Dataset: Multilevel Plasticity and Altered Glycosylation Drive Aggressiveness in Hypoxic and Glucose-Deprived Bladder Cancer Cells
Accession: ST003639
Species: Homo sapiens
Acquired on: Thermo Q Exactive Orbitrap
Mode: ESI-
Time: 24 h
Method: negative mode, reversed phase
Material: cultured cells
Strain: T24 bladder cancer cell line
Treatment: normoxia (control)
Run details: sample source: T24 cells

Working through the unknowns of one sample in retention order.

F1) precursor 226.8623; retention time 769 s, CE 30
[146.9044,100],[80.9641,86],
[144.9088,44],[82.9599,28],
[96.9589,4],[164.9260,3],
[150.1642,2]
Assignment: Likely inorganic or metal-containing ion. Estimated probability 0.80.

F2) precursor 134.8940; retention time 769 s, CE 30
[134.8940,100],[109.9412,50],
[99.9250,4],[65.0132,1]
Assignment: Likely inorganic or metal-containing ion. Estimated probability 0.80.

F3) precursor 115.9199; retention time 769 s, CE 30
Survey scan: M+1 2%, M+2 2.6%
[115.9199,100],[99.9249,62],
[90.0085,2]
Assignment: Likely inorganic or metal-containing ion. Estimated probability 0.80.

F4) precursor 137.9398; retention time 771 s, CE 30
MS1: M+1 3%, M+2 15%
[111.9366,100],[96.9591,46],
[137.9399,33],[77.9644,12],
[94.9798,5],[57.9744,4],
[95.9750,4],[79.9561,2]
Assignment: Likely inorganic or metal-containing ion. Estimated probability 0.80.

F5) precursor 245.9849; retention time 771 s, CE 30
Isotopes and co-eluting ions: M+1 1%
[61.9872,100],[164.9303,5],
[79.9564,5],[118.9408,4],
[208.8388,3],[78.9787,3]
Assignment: Likely inorganic or metal-containing ion. Estimated probability 0.80.

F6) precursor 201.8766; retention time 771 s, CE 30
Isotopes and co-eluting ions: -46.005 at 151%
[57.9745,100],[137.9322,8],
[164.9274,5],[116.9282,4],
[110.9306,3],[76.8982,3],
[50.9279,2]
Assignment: Likely inorganic or metal-containing ion. A better scan would help confirm this. Estimated probability 0.78.

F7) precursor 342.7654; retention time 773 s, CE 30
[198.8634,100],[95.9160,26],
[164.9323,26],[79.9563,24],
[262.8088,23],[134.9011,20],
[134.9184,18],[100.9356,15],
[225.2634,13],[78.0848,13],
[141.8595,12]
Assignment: Likely inorganic or metal-containing ion. Estimated probability 0.80.

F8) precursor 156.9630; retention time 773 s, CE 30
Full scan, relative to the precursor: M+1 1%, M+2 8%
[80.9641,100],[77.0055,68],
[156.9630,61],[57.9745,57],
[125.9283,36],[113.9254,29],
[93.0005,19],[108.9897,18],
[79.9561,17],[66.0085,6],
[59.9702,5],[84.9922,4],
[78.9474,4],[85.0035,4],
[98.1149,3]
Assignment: Likely inorganic or metal-containing ion. Estimated probability 0.80.

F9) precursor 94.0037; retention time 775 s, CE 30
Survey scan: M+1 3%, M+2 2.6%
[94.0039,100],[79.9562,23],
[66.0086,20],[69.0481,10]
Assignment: Likely inorganic or metal-containing ion. A better scan would help confirm this. Estimated probability 0.74.

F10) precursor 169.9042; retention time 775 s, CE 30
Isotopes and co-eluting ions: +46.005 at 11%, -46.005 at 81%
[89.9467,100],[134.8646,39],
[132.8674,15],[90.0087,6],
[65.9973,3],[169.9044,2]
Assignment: Likely inorganic or metal-containing ion. Estimated probability 0.80.

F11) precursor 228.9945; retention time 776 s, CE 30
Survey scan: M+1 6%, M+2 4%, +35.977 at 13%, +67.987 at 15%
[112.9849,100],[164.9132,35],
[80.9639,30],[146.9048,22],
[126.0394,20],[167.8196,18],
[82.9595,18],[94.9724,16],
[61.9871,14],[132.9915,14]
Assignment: Ion formula probably C4H3F6O4-. Much of the strong signal is not assigned to this ion.

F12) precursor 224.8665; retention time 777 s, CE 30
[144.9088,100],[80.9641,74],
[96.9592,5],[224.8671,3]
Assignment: Likely inorganic or metal-containing ion. Estimated probability 0.80.

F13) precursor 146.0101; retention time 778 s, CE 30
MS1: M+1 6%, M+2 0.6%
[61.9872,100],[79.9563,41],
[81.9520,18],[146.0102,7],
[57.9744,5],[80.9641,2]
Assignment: Likely inorganic or metal-containing ion. Estimated probability 0.80.

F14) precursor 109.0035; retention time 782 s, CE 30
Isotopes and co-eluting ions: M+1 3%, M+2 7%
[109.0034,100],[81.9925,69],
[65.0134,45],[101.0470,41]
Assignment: Likely inorganic or metal-containing ion. A better scan would help confirm this. Estimated probability 0.78.

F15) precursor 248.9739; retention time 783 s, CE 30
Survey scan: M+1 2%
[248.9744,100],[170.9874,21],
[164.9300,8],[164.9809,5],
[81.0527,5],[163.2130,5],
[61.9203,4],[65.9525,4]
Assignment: Likely inorganic or metal-containing ion. A better scan would help confirm this. Estimated probability 0.78.

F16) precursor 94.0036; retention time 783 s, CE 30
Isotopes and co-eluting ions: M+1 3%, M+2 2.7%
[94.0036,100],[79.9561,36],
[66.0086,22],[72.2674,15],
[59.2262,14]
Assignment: Likely inorganic or metal-containing ion. A better scan would help confirm this. Estimated probability 0.66.

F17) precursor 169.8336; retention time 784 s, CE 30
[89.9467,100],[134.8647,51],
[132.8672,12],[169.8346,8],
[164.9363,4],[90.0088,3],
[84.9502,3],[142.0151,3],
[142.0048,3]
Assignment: Likely inorganic or metal-containing ion. Estimated probability 0.80. The spectrum may be mixed.

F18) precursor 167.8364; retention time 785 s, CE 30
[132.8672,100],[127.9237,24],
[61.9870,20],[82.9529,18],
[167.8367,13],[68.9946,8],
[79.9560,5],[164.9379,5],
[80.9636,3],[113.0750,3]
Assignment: Likely inorganic or metal-containing ion. Estimated probability 0.80.

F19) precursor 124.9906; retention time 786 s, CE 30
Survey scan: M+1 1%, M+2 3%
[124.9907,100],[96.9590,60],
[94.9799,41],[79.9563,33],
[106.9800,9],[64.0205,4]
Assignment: Likely inorganic or metal-containing ion. Estimated probability 0.80.

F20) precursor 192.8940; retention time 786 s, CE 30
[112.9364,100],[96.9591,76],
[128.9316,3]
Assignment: Likely inorganic or metal-containing ion. Estimated probability 0.80.

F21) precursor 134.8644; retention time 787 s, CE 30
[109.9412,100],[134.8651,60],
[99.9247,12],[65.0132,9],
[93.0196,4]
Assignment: Likely inorganic or metal-containing ion. Estimated probability 0.80. The spectrum may be mixed.

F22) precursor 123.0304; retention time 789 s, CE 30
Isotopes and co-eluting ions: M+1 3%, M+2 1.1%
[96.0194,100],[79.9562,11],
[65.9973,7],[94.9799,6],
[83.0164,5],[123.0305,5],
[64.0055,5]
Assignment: Neutral losses: HCN to 96.0194.

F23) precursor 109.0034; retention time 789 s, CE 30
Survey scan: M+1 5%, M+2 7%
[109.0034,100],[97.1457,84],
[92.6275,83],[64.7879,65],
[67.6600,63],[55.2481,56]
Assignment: Likely inorganic or metal-containing ion. A better scan would help confirm this. Estimated probability 0.78.

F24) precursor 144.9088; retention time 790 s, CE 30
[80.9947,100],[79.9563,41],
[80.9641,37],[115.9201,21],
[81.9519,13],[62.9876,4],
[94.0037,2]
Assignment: Likely inorganic or metal-containing ion. Estimated probability 0.80. The spectrum may be mixed.

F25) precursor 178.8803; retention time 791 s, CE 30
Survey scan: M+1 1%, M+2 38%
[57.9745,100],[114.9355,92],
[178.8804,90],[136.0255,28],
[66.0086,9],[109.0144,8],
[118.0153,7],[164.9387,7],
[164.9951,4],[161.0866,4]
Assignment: Likely inorganic or metal-containing ion. Estimated probability 0.80.
